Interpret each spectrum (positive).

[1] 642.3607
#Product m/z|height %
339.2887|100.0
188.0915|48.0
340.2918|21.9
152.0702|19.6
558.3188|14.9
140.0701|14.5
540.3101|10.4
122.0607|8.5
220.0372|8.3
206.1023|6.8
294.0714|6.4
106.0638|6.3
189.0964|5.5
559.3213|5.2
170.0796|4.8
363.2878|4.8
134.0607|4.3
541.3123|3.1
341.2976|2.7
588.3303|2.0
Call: Fragments with one fitting formula: 152.0702 C8H10NO2+, 140.0701 C7H10NO2+. No formula scored well. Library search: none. Retention time: 6.5 min.

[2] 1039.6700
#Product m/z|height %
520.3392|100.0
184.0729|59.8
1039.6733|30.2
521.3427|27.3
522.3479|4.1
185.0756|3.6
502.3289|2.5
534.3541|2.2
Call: Ion formula probably C52H101N2O14P2+. Much of the strong signal is not assigned to this ion. Retention time: 6.4 min.

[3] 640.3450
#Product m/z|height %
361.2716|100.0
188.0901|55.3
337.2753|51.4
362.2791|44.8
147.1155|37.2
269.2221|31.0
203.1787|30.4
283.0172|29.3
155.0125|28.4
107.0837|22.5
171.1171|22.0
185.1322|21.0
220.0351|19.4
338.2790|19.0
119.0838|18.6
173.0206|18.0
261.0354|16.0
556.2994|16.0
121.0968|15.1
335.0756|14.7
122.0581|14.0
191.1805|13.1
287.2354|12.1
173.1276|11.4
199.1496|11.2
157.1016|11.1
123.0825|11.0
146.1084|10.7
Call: Ion C29H55NO12P+, likely [M+H]+ of C29H54NO12P; structure open. Likely class: Glycerophospholipids. A better scan would help confirm this. Retention time: 6.3 min.
Peaks:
362.2791 C19H41NO3P+
361.2716 C23H37O3+
337.2753 C24H35N+•
335.0756 C16H15O8+
287.2354 C20H31O+
261.0354 C6H14O9P+
220.0351 C11H8O5+•
203.1787 C15H23+
185.1322 C14H17+
173.0206 C3H10O6P+
171.1171 C13H15+
157.1016 C12H13+
147.1155 C11H15+
Structure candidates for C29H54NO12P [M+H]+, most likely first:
0.15 CCCCCC=CCC=CCCCCCCCC(=O)OC(CO)COP(=O)(O)OCCNCC1(O)OCC(O)C(O)C1O
0.14 CCCCCC=CCC=CCCCCCCCC(=O)OCC(O)COP(=O)(O)OCCNCC1(O)OCC(O)C(O)C1O
0.71 other

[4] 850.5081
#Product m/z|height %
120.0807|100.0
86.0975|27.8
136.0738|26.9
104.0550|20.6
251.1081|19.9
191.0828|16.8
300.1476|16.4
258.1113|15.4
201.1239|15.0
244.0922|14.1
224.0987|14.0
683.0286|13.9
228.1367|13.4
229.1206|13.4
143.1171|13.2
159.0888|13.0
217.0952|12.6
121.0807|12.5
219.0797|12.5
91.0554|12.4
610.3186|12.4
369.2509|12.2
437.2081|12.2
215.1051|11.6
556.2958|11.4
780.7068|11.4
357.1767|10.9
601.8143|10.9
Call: Fragments with one fitting formula: 120.0807 C8H10N+. Commonly read as 120.0807 (phenylalanine immonium), though other structures fit. No formula scored well. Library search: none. Retention time: 5.3 min.

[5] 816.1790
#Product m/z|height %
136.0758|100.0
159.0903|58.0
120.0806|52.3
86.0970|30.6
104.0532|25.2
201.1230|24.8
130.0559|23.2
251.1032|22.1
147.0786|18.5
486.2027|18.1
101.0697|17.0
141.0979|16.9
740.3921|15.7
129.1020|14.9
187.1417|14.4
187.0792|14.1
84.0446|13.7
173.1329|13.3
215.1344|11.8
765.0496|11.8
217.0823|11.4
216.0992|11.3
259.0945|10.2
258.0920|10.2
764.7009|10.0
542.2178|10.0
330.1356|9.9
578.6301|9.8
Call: Fragments with one fitting formula: 136.0758 C8H10NO+, 129.1020 C6H13N2O+, 120.0806 C8H10N+, 84.0446 C4H6NO+. Commonly read as 136.0758 (tyrosine immonium), 120.0806 (phenylalanine immonium), though other structures fit. No formula scored well. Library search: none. Retention time: 5.4 min.

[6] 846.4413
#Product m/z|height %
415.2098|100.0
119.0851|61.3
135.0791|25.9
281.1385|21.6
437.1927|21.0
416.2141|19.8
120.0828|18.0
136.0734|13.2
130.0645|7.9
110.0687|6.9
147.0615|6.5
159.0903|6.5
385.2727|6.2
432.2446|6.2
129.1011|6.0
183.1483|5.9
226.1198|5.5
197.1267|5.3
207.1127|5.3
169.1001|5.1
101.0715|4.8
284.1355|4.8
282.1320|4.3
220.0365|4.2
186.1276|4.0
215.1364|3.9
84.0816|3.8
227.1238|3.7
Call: Fragments with one fitting formula: 169.1001 C13H13+, 130.0645 C9H8N+, 119.0851 C9H11+. No formula scored well. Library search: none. Retention time: 6.0 min.

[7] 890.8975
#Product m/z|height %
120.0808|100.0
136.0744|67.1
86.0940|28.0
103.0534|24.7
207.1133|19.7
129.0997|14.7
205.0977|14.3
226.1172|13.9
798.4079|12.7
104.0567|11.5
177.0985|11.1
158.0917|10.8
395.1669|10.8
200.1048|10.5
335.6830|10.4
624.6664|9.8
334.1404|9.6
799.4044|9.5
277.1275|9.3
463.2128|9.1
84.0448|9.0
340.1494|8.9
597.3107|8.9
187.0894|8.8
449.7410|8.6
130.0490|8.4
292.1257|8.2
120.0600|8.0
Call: Fragments with one fitting formula: 158.0917 C6H12N3O2+, 130.0490 C5H8NO3+, 120.0808 C8H10N+, 103.0534 C8H7+, 84.0448 C4H6NO+. Commonly read as 120.0808 (phenylalanine immonium), though other structures fit. No formula scored well. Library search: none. Retention time: 5.9 min.

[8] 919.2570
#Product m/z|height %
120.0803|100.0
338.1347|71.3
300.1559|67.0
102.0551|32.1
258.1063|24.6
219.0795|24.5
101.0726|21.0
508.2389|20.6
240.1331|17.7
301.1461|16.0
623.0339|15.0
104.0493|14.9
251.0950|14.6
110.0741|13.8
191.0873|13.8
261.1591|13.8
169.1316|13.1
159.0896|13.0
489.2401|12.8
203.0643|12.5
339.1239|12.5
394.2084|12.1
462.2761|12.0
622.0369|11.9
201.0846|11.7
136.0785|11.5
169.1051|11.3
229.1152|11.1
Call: Fragments with one fitting formula: 120.0803 C8H10N+, 104.0493 C7H6N+, 102.0551 C4H8NO2+. Commonly read as 120.0803 (phenylalanine immonium), though other structures fit. No formula scored well. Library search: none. Retention time: 5.2 min.

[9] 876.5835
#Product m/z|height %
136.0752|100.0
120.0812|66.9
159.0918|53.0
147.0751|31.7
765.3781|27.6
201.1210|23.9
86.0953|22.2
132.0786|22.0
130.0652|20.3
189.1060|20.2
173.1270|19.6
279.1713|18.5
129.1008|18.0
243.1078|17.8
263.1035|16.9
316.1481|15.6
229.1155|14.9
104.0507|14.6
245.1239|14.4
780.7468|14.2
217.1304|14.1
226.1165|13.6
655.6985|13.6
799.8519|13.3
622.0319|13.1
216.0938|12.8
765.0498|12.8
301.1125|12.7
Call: Fragments with one fitting formula: 159.0918 C10H11N2+, 136.0752 C8H10NO+, 130.0652 C9H8N+. Commonly read as 159.0918 (tryptophan immonium), 136.0752 (tyrosine immonium), 130.0652 (indole methylene), though other structures fit. No formula scored well. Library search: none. Retention time: 5.4 min.

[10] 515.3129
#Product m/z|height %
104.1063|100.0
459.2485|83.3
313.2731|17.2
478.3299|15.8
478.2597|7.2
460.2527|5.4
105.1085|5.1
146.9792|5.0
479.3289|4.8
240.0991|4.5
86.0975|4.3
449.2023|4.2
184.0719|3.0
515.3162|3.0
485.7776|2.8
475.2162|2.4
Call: Neutral losses: C4H8 to 459.2485. Fragments with one fitting formula: 104.1063 C5H14NO+. Commonly read as 104.1063 (choline), though other structures fit. No formula scored well. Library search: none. Retention time: 6.7 min.

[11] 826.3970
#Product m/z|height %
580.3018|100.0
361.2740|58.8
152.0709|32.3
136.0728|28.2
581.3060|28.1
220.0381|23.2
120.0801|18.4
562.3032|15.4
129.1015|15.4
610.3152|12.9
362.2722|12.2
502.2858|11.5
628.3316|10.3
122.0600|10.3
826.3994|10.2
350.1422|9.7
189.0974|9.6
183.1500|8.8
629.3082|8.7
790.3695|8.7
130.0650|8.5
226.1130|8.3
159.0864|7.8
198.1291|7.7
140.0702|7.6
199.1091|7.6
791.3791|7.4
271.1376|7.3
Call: Fragments with one fitting formula: 140.0702 C7H10NO2+, 130.0650 C9H8N+, 122.0600 C7H8NO+, 120.0801 C8H10N+. Commonly read as 120.0801 (phenylalanine immonium), though other structures fit. No formula scored well. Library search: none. Retention time: 6.1 min.

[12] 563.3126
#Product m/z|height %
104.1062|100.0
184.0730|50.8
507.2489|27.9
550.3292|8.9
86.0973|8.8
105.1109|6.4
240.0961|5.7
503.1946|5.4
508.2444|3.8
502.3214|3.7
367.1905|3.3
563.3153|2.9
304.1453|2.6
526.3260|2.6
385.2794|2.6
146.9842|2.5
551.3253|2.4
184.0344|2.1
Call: Neutral losses: C4H8 to 507.2489. Fragments with one fitting formula: 104.1062 C5H14NO+. Commonly read as 104.1062 (choline), though other structures fit. No formula scored well. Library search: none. Retention time: 6.4 min.

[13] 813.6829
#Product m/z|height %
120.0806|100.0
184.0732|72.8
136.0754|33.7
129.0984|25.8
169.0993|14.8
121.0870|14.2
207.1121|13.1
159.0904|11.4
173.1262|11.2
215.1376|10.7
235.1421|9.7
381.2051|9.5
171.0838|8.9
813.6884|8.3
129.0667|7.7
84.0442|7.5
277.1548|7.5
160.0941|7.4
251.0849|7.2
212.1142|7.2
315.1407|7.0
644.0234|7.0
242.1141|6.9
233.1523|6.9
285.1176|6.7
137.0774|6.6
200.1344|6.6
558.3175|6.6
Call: Ion C47H94N2O6P+, likely [M+H]+ of C47H93N2O6P; structure open. Likely class: Sphingolipids. Retention time: 6.0 min.
Peaks:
813.6884 precursor
242.1141 C8H21NO5P+
233.1523 C15H21O2+
215.1376 C10H19N2O3+
207.1121 C11H15N2O2+
159.0904 C10H11N2+
136.0754 C8H10NO+
120.0806 C8H10N+
84.0442 C4H6NO+

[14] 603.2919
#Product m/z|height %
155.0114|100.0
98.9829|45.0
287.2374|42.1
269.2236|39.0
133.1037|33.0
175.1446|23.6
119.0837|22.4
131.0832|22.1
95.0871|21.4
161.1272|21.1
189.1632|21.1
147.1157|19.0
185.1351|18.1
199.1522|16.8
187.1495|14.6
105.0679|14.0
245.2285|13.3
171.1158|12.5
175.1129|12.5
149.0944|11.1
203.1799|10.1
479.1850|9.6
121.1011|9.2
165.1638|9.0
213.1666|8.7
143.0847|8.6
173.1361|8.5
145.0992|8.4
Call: Ion formula probably C29H48O11P+. A better scan would help confirm this. Retention time: 6.3 min.

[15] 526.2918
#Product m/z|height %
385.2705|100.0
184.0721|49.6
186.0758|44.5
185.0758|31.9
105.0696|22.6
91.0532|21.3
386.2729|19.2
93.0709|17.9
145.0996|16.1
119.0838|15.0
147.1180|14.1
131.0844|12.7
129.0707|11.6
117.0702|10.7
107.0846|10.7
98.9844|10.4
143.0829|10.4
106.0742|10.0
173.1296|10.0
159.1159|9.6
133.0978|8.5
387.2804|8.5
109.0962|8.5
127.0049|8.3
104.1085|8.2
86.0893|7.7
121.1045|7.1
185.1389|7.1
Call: Composition C27H45NO7P+; not identified further. Retention time: 6.3 min.

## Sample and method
Sample origin: Mus musculus
Mass spectrometer: maXis
Material: liver
Treatment: antibiotics and bile acid gavage
Project: Antibiotic Mice Liver data
